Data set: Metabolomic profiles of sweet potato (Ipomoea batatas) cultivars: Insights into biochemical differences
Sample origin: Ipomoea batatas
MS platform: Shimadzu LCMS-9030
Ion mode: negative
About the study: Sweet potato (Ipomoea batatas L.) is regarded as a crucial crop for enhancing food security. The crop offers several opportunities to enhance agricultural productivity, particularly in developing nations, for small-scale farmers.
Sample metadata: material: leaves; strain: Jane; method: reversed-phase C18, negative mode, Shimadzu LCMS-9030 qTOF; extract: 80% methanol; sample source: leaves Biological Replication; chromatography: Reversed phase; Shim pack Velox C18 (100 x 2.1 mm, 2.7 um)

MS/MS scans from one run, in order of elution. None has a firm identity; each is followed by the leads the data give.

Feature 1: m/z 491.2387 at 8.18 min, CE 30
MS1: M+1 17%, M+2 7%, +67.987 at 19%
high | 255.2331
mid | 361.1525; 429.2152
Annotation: Best ion formula, uncertain: C21H41NaO9P-. This ion alone may not settle the call. Estimated probability 0.81.
Peak formulas, by exact mass: 255.2331 C16H31O2-

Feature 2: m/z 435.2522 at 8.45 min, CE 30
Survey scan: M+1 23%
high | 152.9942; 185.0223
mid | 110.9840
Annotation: Best ion formula, uncertain: C21H40O7P-. This ion alone may not settle the call. Estimated probability 0.76.
Peak formulas, by exact mass: 110.9840 CH4O4P-; 185.0223 C4H10O6P-

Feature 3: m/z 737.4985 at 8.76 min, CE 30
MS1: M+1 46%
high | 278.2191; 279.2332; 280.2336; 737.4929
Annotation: Best ion formula, uncertain: C41H71NO8P-. The selected precursor is its M+1 isotope peak.

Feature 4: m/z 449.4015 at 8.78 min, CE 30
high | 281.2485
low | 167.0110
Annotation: Formula candidates: C29H53O3- 0.68. Top candidate: [M-H]- of C29H54O3. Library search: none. The spectrum may be mixed.

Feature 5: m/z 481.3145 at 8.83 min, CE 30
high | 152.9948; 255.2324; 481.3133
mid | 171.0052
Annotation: C23H47NO7P-; most likely C23H48NO7P as [M-H]-. No structure assigned. The selected precursor is its M+1 isotope peak. Estimated probability 0.83.

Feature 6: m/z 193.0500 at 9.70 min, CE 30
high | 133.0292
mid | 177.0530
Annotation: The ion is C10H9O4-. Estimated probability 0.99.
Peak formulas, by exact mass: 133.0292 C8H5O2- (loss of C2H4O2)

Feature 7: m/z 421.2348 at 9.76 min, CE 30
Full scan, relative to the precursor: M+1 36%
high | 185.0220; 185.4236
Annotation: C20H38O7P-; most likely C20H39O7P as [M-H]-. No structure assigned. A better scan would help confirm this. Estimated probability 0.78.
Peak formulas, by exact mass: 185.0220 C4H10O6P-
Ranked candidates for C20H39O7P [M-H]-: 10% CCCCCCC=CCCCCCCCC(=O)OCC(O)COP(=O)(O)OC (in silico); 90% something else

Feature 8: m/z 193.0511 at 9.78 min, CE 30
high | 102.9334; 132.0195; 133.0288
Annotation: The ion is C10H9O4-. A better scan would help confirm this. Much of the strong signal is not assigned to this ion.

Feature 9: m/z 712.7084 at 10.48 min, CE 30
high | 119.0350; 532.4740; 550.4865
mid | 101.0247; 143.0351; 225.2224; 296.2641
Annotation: Fragments with one fitting formula: 119.0350 C4H7O4-, 101.0247 C4H5O3-. No formula scored well. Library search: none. The spectrum may be mixed.

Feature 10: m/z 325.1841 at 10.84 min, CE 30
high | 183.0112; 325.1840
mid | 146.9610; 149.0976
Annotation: Best ion formula, uncertain: C18H29O3S-. Estimated probability 0.54.
Peak formulas, by exact mass: 149.0976 C10H13O- (loss of C8H16O2S); 183.0112 C8H7O3S- (loss of C10H22); 325.1840 C18H29O3S- (precursor)
Ranked candidates for C18H30O3S [M-H]-: 30% Dodecylbenzenesulfonic acid, CCCCCCCCCCCCc1ccc(S(=O)(=O)O)cc1; 70% something else

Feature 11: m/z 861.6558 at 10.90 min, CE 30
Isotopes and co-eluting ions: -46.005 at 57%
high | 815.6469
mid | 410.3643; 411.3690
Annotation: The ion is C47H90NO12-. The selected precursor is its M+1 isotope peak. Estimated probability 0.97.

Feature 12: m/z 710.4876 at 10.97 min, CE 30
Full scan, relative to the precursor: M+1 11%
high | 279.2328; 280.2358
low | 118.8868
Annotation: The ion is C40H70O8P-. The selected precursor is its M+1 isotope peak.
